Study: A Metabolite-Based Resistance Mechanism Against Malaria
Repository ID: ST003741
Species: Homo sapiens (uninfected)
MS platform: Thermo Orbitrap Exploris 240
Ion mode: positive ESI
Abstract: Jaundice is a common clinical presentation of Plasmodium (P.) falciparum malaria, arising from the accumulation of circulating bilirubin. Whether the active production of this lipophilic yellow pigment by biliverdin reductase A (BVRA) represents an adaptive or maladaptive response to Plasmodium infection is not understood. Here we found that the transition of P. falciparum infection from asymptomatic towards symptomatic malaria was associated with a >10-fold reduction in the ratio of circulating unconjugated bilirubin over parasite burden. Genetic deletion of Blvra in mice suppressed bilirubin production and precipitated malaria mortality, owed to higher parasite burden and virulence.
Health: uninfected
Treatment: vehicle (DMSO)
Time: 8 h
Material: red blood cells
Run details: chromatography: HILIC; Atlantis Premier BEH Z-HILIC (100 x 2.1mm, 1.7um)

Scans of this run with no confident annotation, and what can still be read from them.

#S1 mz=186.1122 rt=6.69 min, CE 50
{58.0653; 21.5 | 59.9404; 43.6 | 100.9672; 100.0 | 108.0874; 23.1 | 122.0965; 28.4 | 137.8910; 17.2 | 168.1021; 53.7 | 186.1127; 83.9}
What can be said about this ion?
Tentative composition C9H16NO3+. The spectrum may be mixed.

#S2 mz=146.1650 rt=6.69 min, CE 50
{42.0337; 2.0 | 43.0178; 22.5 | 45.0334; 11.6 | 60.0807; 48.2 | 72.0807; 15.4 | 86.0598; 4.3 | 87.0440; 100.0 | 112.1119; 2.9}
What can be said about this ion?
The ion is C7H20N3+. The spectrum may be mixed.

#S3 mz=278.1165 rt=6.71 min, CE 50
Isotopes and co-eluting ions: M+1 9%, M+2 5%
{56.0498; 15.2 [C3H6N+] | 60.0807; 100.0 [C3H10N+] | 82.0288; 33.5 [C4H4NO+ (loss of C6H16N2O3S)] | 100.0393; 18.7 [C4H6NO2+ (loss of C6H14N2O2S)] | 110.0240; 19.6 [C5H4NO2+ (loss of C5H16N2O2S)] | 128.0353; 12.3 | 145.1903; 11.7 | 187.0182; 16.5}
Which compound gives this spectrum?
Tentative composition C10H20N3O4S+. This scan alone may not settle the call. (p = 0.75)

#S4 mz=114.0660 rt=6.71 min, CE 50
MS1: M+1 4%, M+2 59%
{44.0494; 99.8 [C2H6N+ (loss of C2H2N2O)] | 68.0495; 7.5 | 72.0807; 17.7 | 86.0710; 12.0 [C3H8N3+ (loss of CO)] | 114.0664; 100.0 [C4H8N3O+ (precursor)]}
What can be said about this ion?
[M+H]+ of C4H7N3O, probably Creatinine, CN1CC(=O)NC1=N. Likely class: Carboxylic acids and derivatives. (p = 0.86).
Ranked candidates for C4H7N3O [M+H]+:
  Creatinine, CN1CC(=O)NC1=N 0.86
  none of these 0.14

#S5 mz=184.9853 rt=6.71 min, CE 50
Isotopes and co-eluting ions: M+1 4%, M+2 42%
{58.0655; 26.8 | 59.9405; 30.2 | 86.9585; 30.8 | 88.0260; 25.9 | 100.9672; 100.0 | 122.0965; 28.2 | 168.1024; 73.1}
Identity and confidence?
Reads as inorganic or metal-containing ion. This scan alone may not settle the call. (p = 0.78)

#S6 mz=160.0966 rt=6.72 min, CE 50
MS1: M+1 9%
{44.0493; 2.4 [C2H6N+ (loss of C5H8O3)] | 54.0807; 0.8 | 58.0651; 5.7 [C3H8N+ dimethyliminium] | 88.0756; 18.3 [C4H10NO+ (loss of C3H4O2)] | 102.0553; 1.1 [C4H8NO2+ (loss of C3H6O)] | 109.9070; 0.8 | 142.9111; 1.0 | 160.0968; 100.0 [C7H14NO3+ (precursor)]}
Which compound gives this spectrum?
[M+H]+ of C7H13NO3, probably Betonicine, C[N+]1(C)CC(O)CC1C(=O)[O-]. (p = 0.86).
Ranked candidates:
  Betonicine, C[N+]1(C)CC(O)CC1C(=O)[O-] as [M+H]+ 0.86
  4-methyl-1,4-oxazepane-6-carboxylic acid, CN1CCOCC(C(=O)O)C1 as [M+H]+ 0.05
  4-hydroxy-1,1-dimethyl-3-pyrrolidin-1-iumcarboxylic acid, C[N+]1(C)CC(O)C(C(=O)O)C1 as [M]+ 0.04
  none of these 0.05

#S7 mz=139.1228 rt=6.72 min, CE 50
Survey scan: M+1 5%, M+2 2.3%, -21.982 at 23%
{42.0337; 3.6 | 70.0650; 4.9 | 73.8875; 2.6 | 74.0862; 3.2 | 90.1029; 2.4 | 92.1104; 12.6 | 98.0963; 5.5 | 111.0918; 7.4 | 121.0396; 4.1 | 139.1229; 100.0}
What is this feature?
The ion is C8H15N2+.

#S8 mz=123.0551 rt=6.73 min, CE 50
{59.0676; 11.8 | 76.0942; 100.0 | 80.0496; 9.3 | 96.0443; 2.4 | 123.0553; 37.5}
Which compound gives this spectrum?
Tentative composition C6H7N2O+. Some main peaks are unassigned, so the spectrum may be mixed. The spectrum may be mixed.

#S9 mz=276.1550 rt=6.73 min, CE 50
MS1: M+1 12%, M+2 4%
{60.0808; 100.0 [C3H10N+] | 110.0237; 32.0 [C5H4NO2+ (loss of C6H18N2O3)] | 128.0349; 49.6 [C5H6NO3+ (loss of C6H16N2O2)] | 234.1872; 32.2}
Which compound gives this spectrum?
Tentative composition C11H22N3O5+. (p = 0.64)

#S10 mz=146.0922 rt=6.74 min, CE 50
{43.0178; 22.2 [C2H3O+ (loss of C3H9N3O)] | 45.0334; 11.0 [C2H5O+ (loss of C3H7N3O)] | 58.0652; 3.7 | 60.0807; 50.3 [C3H10N+ (loss of C2H2N2O2)] | 72.0807; 31.5 [C4H10N+ (loss of CH2N2O2)] | 86.0599; 2.3 | 87.0440; 100.0 [C4H7O2+ (loss of CH5N3)] | 112.1121; 5.7 | 129.1387; 2.2 | 146.0936; 2.1 [C5H12N3O2+ (precursor)]}
Identity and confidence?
[M+H]+ of C5H11N3O2; best candidate, uncertain: 4-guanidinobutanoic acid, NC(N)=NCCCC(=O)O. (p = 0.63) The spectrum may be mixed.
Ranked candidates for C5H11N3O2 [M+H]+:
  4-guanidinobutanoic acid, NC(N)=NCCCC(=O)O 0.63
  none of these 0.37

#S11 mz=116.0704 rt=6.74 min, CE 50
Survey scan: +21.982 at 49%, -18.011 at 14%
{70.0650; 100.0 [C4H8N+ (loss of CH2O2)] | 72.0810; 19.5 [C4H10N+ (loss of CO2)] | 86.8919; 6.6 | 116.0708; 26.9 [C5H10NO2+ (precursor)]}
Which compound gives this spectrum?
C5H10NO2+; most likely C5H9NO2 as [M+H]+. No structure assigned. Likely class: Carboxylic acids and derivatives. (p = 0.84).
Ranked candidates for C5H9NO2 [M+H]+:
  Proline, O=C(O)C1CCCN1 0.37
  3-amino-4,4-dimethyloxetan-2-one, CC1(C)OC(=O)C1N 0.03
  none of these 0.60

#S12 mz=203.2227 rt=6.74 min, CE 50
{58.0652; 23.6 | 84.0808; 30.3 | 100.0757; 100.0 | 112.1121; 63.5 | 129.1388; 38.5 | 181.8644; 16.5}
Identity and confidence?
The ion is C10H27N4+. This scan alone may not settle the call. The spectrum may be mixed.

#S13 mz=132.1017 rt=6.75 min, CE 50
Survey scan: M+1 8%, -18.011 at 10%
{44.0494; 8.2 [C2H6N+ (loss of C4H8O2)] | 69.0698; 9.5 [C5H9+ (loss of CH5NO2)] | 86.0963; 100.0 [C5H12N+ (loss of CH2O2)] | 132.1023; 7.1 [C6H14NO2+ (precursor)]}
Which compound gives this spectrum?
Likely Leucine, CC(C)CC(N)C(=O)O or a close isomer (C6H13NO2, [M+H]+). Likely class: Carboxylic acids and derivatives. (p = 0.82).
Ranked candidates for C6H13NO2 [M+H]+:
  Leucine, CC(C)CC(N)C(=O)O 0.82
  none of these 0.18

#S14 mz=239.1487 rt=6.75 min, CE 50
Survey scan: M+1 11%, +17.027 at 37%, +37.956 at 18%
{89.0598; 100.0 [C4H9O2+ (loss of C6H14O4)] | 133.0853; 26.6 [C6H13O3+ (loss of C4H10O3)] | 193.0092; 26.0}
What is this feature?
C10H23O6+; most likely C10H22O6 as [M+H]+. No structure assigned. (p = 0.75).
Ranked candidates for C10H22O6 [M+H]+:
  pentaethylene glycol, OCCOCCOCCOCCOCCO 0.46
  none of these 0.54

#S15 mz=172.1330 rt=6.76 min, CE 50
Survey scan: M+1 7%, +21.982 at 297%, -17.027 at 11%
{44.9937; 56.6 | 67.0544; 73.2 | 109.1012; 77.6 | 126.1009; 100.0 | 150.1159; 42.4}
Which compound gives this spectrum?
The ion is C9H18NO2+. Some main peaks are unassigned, so the spectrum may be mixed.

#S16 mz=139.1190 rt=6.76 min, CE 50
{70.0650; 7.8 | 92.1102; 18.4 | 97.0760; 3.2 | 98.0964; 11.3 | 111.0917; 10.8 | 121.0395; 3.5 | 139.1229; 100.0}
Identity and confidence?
No formula scored well. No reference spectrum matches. The spectrum may be mixed.

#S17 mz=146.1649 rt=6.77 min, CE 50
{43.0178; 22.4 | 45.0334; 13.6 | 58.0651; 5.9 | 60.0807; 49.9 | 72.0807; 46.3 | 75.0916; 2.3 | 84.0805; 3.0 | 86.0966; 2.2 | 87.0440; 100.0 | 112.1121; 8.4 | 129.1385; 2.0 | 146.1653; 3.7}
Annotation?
The ion is C7H20N3+. The spectrum may be mixed.

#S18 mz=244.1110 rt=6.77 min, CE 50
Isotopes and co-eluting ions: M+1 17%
{53.0051; 8.5 | 57.0556; 9.1 | 60.0808; 18.3 [C3H10N+ protonated trimethylamine] | 126.0247; 36.5 [C5H6N2S+•] | 141.0483; 100.0 [C6H9N2S+ (loss of C4H9NO2)] | 182.0617; 8.9 | 200.1228; 14.1}
Which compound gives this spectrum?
[M+H]+ of C10H17N3O2S, probably S-methyl-ergothioneine, CSc1ncc(CC(C(=O)[O-])[N+](C)(C)C)[nH]1. Likely class: Carboxylic acids and derivatives. (p = 0.80).
Ranked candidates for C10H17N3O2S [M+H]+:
  S-methyl-ergothioneine, CSc1ncc(CC(C(=O)[O-])[N+](C)(C)C)[nH]1 0.80
  none of these 0.20

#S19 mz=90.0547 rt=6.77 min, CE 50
{44.0494; 100.0 [C2H6N+ (loss of CH2O2)] | 72.0808; 49.5}
What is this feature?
[M+H]+ of C3H7NO2; best candidate, uncertain: Alanine, CC(N)C(=O)O. Likely class: Carboxylic acids and derivatives. (p = 0.50).
Ranked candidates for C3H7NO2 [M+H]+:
  Alanine, CC(N)C(=O)O 0.50
  Sarcosine, CNCC(=O)O 0.13
  none of these 0.37
